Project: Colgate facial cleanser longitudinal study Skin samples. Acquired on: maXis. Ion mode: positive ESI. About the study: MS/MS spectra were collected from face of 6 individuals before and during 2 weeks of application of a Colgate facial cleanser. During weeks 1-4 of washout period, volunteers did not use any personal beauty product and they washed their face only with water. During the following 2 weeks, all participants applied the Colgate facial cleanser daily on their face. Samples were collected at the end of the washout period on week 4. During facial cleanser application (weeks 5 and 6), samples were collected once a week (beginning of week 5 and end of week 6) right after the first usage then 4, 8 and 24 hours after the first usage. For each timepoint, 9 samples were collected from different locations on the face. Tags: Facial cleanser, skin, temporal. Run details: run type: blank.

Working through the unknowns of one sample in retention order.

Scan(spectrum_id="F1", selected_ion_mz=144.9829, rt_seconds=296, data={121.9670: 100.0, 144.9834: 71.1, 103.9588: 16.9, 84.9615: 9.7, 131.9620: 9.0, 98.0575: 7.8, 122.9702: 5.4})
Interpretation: Best ion formula, uncertain: C5H2N2NaS+. A better scan would help confirm this. Much of the strong signal is not assigned to this ion.

Scan(spectrum_id="F2", selected_ion_mz=846.4418, rt_seconds=314, data={415.2113: (100.0, "C24H31O6+"), 437.1916: 53.8, 432.2377: (43.8, "C24H34NO6+"), 119.0860: (33.2, "C9H11+"), 416.2163: 18.0, 281.1378: (14.7, "C15H21O5+"), 433.2417: 8.2, 807.9992: 7.3, 135.0819: 6.8, 120.0907: 5.9, 417.2200: 5.2})
Interpretation: Likely formula C24H30O6 ([2M+NH4]+, ion C48H64NO12+). This ion alone may not settle the call.

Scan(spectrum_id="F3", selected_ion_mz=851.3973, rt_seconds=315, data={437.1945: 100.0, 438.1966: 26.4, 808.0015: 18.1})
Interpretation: Best ion formula, uncertain: C48H60NaO12+.

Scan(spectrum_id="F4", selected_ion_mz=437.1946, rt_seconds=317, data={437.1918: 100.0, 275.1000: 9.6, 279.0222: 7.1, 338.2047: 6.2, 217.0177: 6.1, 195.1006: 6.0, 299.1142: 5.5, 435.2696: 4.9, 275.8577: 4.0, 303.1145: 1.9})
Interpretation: Best ion formula, uncertain: C24H30NaO6+. A better scan would help confirm this.

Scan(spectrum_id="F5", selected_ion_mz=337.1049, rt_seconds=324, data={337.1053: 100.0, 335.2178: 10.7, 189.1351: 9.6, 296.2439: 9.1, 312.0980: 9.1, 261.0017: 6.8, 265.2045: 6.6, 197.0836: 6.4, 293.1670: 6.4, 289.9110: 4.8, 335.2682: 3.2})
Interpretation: Best ion formula, uncertain: C18H18NaO5+. This ion alone may not settle the call.

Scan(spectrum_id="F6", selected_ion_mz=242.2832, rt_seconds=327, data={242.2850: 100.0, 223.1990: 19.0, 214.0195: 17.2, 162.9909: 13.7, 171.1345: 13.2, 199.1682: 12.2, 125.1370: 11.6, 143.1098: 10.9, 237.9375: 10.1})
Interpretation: Best ion formula, uncertain: C16H36N+.

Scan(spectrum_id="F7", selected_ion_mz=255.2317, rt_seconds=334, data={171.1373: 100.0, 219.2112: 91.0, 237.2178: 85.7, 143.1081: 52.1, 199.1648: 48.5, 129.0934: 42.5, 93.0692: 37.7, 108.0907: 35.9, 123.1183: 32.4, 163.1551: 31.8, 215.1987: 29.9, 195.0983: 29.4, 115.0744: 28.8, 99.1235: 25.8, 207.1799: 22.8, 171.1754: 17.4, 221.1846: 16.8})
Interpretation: Losses from the precursor: 2 H2O to 219.2112. Low-mass fragments fit 171.1754 C11H23O+.

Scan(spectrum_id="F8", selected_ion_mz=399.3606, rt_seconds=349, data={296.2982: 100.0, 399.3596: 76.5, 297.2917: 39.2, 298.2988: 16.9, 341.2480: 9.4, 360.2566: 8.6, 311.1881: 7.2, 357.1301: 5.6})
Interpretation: The ion is C23H47N2O3+. A better scan would help confirm this.

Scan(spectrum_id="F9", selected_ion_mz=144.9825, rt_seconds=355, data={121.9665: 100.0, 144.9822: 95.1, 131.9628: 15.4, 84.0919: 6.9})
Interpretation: Best ion formula, uncertain: C5H2N2NaS+. A better scan would help confirm this. Much of the strong signal is not assigned to this ion.

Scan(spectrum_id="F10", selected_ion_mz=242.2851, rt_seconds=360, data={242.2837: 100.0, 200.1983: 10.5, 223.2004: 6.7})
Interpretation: Best ion formula, uncertain: C16H36N+. A better scan would help confirm this.

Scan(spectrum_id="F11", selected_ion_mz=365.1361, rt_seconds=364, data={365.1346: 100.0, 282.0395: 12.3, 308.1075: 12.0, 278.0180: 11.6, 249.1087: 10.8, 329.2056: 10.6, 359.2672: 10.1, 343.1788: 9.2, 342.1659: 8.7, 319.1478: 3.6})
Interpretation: Best ion formula, uncertain: C20H22NaO5+. This ion alone may not settle the call.

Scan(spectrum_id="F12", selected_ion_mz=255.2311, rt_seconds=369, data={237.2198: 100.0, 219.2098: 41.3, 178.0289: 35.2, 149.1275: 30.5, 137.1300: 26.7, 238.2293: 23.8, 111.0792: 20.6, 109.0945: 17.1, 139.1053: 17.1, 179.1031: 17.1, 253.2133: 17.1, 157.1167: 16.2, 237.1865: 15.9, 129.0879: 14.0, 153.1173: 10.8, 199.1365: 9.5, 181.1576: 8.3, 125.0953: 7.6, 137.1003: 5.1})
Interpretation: Likely formula C16H30O2 ([M+H]+, ion C16H31O2+).

Scan(spectrum_id="F13", selected_ion_mz=279.1592, rt_seconds=379, data={149.0222: (100.0, "C8H5O3+ loss of C8H18O"), 279.1576: (27.7, "C16H23O4+ (precursor)"), 205.0805: 19.2, 233.1349: 17.3, 221.1172: (17.0, "C13H17O3+ loss of C3H6O"), 231.1157: 14.2, 91.0542: (13.7, "C7H7+ loss of C9H16O4"), 277.2184: 13.7, 208.0562: 6.0})
Interpretation: Tentatively Dibutyl phthalate, CCCCOC(=O)c1ccccc1C(=O)OCCCC or a related isomer (C16H22O4, [M+H]+).
Ranked candidates for C16H22O4 [M+H]+: 61% Dibutyl phthalate, CCCCOC(=O)c1ccccc1C(=O)OCCCC; 6% Butyl isobutyl phthalate, CCCCOC(=O)c1ccccc1C(=O)OCC(C)C; 4% Diisobutyl phthalate, CC(C)COC(=O)c1ccccc1C(=O)OCC(C)C; 3% 2-Methyl butyl propyl phthalate, CCCOC(=O)c1ccccc1C(=O)OCC(C)CC; 26% something else

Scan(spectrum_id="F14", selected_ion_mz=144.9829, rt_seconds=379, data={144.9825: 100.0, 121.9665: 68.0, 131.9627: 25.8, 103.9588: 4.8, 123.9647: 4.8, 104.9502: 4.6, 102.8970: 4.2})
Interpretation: Best ion formula, uncertain: C5H2N2NaS+. A better scan would help confirm this.

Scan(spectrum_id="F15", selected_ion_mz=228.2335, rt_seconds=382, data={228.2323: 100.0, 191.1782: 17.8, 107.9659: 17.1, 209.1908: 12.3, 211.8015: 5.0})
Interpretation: Best ion formula, uncertain: C14H30NO+. A better scan would help confirm this.

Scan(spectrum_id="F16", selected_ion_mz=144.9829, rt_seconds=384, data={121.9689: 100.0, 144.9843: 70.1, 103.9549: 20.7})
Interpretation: Best ion formula, uncertain: C5H2N2NaS+. A better scan would help confirm this. Much of the strong signal is not assigned to this ion.
